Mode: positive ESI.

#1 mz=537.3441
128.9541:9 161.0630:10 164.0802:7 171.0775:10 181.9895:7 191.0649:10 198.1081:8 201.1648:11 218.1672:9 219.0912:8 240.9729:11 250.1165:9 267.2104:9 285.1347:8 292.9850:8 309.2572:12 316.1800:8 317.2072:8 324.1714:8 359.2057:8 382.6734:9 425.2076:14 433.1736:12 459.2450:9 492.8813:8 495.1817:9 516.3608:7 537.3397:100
Ion formula probably C28H50NaO8+. A better scan would help confirm this. Elutes at 328 s.

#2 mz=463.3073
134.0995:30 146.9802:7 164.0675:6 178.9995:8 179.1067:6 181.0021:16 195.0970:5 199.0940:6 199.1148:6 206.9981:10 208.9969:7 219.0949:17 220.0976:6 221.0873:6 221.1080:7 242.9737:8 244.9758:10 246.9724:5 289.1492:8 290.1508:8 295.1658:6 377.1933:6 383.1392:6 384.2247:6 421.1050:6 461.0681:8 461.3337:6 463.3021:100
Ion formula probably C25H44NaO6+. Another ion of the same compound would help confirm this. Elutes at 383 s.

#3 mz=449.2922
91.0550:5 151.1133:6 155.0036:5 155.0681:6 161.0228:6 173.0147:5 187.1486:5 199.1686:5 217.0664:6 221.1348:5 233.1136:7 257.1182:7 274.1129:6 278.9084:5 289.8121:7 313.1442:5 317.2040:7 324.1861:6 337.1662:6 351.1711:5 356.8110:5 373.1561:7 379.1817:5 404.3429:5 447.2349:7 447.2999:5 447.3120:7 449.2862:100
Ion formula probably C24H42NaO6+. Another ion of the same compound would help confirm this. Elutes at 331 s.

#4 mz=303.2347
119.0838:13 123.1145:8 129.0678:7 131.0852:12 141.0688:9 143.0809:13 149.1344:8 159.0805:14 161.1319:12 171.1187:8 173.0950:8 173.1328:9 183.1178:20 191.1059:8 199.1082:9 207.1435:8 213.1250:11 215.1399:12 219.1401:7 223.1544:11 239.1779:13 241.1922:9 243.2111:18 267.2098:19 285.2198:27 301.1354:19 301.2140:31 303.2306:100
Ion formula probably C20H31O2+. Elutes at 361 s.

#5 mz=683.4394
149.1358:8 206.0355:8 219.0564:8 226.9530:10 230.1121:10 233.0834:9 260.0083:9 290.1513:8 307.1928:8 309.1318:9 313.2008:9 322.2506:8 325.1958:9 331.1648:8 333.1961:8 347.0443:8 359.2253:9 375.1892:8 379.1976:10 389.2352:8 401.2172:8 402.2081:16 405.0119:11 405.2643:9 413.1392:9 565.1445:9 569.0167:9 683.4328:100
Ion formula probably C35H64NaO11+. Another ion of the same compound would help confirm this. Elutes at 366 s.
Annotated peaks: 233.0834: C13H13O4+ | 307.1928: C18H27O4+ | 359.2253: C22H31O4+ | 405.2643: C22H38NaO5+ | 413.1392: C17H26NaO10+ | 683.4328: precursor

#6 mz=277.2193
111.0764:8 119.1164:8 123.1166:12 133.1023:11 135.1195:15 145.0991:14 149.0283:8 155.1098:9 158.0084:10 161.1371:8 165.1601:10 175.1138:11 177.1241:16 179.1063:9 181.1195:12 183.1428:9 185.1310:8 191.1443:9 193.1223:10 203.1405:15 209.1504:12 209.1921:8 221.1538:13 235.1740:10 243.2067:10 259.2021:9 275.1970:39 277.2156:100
Ion formula probably C18H29O2+. A better scan would help confirm this. Elutes at 420 s.

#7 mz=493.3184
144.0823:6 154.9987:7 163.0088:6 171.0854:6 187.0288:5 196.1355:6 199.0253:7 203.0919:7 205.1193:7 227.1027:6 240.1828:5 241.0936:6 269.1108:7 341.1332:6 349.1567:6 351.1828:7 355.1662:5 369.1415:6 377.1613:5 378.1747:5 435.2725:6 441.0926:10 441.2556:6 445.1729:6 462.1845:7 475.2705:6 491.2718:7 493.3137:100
Ion formula probably C26H46NaO7+. Another ion of the same compound would help confirm this. Elutes at 330 s.

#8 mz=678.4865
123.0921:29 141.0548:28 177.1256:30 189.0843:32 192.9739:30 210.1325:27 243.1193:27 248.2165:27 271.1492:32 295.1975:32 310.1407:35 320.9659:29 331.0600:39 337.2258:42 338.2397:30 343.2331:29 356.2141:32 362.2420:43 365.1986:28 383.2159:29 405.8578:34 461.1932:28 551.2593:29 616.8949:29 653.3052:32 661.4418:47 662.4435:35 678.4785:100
Ion formula probably C35H68NO11+. A better scan would help confirm this. Elutes at 372 s.

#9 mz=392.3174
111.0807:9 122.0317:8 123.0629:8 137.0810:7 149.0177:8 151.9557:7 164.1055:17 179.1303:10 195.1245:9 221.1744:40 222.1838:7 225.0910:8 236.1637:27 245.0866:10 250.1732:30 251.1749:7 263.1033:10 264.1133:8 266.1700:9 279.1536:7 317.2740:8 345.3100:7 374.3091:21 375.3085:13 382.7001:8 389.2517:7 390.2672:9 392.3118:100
Ion formula probably C24H42NO3+. A better scan would help confirm this. Elutes at 440 s.

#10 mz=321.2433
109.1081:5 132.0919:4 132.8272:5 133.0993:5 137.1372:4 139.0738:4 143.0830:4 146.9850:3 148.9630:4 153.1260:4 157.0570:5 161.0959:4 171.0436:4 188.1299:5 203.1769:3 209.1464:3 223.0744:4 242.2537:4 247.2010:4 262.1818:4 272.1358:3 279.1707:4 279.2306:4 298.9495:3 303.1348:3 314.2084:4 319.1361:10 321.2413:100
The ion is C20H33O3+. A better scan would help confirm this. Elutes at 445 s.

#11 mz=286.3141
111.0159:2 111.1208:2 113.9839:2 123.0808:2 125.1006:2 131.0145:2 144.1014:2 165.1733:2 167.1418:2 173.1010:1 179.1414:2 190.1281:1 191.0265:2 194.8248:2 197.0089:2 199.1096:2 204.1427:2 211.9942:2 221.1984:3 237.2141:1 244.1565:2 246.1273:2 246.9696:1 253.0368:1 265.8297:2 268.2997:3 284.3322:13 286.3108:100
Ion formula probably C18H40NO+. A better scan would help confirm this. Elutes at 417 s.

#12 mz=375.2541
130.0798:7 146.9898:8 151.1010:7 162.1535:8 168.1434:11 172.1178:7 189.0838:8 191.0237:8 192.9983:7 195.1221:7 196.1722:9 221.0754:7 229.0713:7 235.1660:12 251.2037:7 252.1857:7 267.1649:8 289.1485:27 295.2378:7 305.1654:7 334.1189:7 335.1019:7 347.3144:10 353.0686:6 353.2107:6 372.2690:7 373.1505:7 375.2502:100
Ion formula probably C21H36NaO4+. Another ion of the same compound would help confirm this. Elutes at 384 s.

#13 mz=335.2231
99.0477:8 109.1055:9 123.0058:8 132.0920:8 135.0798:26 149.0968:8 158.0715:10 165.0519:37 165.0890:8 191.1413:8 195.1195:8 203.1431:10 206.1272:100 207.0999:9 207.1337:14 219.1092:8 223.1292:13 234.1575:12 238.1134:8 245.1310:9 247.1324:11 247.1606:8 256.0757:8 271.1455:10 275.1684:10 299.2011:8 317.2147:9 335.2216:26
Ion formula probably C20H31O4+. A better scan would help confirm this. Much of the strong signal is not assigned to this ion. Elutes at 333 s.

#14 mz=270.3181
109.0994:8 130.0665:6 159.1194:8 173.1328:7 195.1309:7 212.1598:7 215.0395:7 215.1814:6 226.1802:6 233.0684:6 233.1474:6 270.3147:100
Ion formula probably C18H40N+. A better scan would help confirm this. Elutes at 389 s.

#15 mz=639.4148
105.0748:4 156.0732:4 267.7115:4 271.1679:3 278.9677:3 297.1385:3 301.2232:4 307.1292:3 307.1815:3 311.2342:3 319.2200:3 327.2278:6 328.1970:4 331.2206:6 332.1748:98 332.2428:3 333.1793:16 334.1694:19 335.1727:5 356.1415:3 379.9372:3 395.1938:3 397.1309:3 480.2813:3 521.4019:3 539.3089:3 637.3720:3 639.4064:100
Tentatively Nonoxynol-9, CCCCCCCCCc1ccc(OCCOCCOCCOCCOCCOCCOCCOCCOCCO)cc1 or a related isomer (C33H60O10, [M+Na]+). Another ion of the same compound would help confirm this. Elutes at 376 s.
Annotated peaks: 331.2206: C19H32NaO3+ | 639.4064: precursor

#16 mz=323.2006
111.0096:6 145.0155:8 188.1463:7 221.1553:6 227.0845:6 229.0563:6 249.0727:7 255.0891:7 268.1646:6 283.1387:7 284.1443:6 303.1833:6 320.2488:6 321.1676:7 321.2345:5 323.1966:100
Ion formula probably C20H28NaO2+. Another ion of the same compound would help confirm this. Elutes at 451 s.

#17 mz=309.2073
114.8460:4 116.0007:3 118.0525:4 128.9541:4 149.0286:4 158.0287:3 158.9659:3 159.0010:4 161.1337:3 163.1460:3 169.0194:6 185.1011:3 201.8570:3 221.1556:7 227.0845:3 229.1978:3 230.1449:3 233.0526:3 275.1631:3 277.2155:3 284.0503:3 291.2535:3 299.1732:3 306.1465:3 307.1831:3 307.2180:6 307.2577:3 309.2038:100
Ion formula probably C16H30NaO4+. A better scan would help confirm this. Elutes at 409 s.

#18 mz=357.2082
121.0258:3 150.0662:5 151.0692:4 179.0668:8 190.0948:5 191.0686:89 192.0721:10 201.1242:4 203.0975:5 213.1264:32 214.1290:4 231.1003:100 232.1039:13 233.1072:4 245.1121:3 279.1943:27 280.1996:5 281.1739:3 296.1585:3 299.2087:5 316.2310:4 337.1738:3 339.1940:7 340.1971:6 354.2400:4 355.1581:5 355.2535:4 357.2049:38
Ion formula probably C20H30NaO4+. A better scan would help confirm this. Elutes at 322 s.
Annotated peaks: 179.0668: C8H12NaO3+ (C12H18O lost) | 339.1940: C20H28NaO3+ (H2O lost) | 357.2049: precursor

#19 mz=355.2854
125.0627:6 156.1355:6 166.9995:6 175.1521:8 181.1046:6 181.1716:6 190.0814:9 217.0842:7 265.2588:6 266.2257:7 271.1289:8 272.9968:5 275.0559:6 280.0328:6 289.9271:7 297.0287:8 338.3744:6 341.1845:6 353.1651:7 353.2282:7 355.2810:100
Ion formula probably C19H40NaO4+. Another ion of the same compound would help confirm this. Elutes at 416 s.

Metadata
Sample origin: Cyanobacteria
Instrument: maXis
Preparation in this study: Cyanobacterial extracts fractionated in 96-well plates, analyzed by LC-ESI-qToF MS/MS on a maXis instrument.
Sample: method: LC-ESI-qToF MS/MS, maXis
Title: Cyanobacteria
Repository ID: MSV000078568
